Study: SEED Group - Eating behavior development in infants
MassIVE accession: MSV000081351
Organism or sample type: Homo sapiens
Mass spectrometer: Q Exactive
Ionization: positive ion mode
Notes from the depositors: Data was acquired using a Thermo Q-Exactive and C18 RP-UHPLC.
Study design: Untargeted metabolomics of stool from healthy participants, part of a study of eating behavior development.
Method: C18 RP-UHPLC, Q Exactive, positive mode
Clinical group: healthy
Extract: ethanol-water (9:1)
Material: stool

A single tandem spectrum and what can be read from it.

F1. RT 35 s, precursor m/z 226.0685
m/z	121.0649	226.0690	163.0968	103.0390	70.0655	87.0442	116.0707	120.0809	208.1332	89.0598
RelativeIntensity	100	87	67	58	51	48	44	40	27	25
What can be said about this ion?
Best ion formula, uncertain: C8H13NNaO5+. Another ion of the same compound would help confirm this. (p = 0.73).
Peaks:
- 70.0655 C4H8N+
- 87.0442 C4H7O2+
- 89.0598 C4H9O2+
- 103.0390 C4H7O3+
- 116.0707 C5H10NO2+
- 121.0649 C8H9O+
- 226.0690 precursor
